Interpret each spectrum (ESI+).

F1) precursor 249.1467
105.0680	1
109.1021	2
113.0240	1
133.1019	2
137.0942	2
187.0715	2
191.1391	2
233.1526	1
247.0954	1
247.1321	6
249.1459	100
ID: Tentative composition C13H22NaO3+. Observed at 3.0 min.

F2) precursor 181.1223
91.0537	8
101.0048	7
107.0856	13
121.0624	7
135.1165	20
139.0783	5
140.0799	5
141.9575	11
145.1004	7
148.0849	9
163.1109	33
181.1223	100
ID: [M+H]+ of C11H16O2; best candidate, uncertain: Dihydroactinidiolide, CC1(C)CCCC2(C)OC(=O)C=C12. Observed at 3.7 min.
Peaks:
- 181.1223 = C11H17O2+ precursor
- 163.1109 = C11H15O+ (H2O lost)
- 145.1004 = C11H13+ (2 H2O lost)
- 135.1165 = C10H15+ (CH2O2 lost)
- 107.0856 = C8H11+ (C3H6O2 lost)
- 91.0537 = C7H7+ (C4H10O2 lost)
Candidates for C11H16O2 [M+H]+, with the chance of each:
- Dihydroactinidiolide, CC1(C)CCCC2(C)OC(=O)C=C12, p=0.68
- 3,6,6-trimethyl-4,5,7,7a-tetrahydro-1-benzofuran-2-one, CC1=C2CCC(C)(C)CC2OC1=O, p=0.06
- 3,4-dimethyl-1-oxaspiro[4.5]dec-3-en-2-one, CC1=C(C)C2(CCCCC2)OC1=O, p=0.05
- something else, p=0.21

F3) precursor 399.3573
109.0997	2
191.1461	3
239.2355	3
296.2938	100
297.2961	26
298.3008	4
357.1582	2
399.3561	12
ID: [M+H]+ of C23H46N2O3; probably pendecamaine, CCCCCCCCCCCCCCCC(=O)NCCC[N+](C)(C)CC(=O)[O-] or a near isomer. Likely class: Carboxylic acids and derivatives. Observed at 5.0 min.
Peaks:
- 399.3561 = C23H47N2O3+ precursor
- 296.2938 = C19H38NO+
Candidates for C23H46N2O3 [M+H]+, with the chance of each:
- pendecamaine, CCCCCCCCCCCCCCCC(=O)NCCC[N+](C)(C)CC(=O)[O-], p=0.80
- something else, p=0.20

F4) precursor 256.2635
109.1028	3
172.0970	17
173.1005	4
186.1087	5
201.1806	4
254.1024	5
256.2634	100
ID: Tentative composition C16H34NO+. Observed at 9.1 min.

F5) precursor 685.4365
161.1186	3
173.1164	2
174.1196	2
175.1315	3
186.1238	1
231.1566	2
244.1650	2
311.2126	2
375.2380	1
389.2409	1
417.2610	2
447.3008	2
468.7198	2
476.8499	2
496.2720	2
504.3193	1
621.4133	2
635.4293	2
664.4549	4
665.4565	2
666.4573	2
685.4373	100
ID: Tentative composition C42H63NaO4P+. Another ion of the same compound would help confirm this. Observed at 11.2 min.

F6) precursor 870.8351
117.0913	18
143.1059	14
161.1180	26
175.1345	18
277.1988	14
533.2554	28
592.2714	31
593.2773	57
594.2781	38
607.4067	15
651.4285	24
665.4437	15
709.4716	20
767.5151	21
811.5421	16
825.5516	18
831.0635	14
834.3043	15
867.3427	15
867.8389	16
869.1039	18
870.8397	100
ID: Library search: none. Formula: undetermined. Fragments with one fitting formula: 161.1180 C8H17O3+, 117.0913 C6H13O2+. Observed at 11.3 min.

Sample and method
Species: Cyanobacteria
Mass spectrometer: maXis
Project: Cyanobacteria Plate 32 33 34
Repository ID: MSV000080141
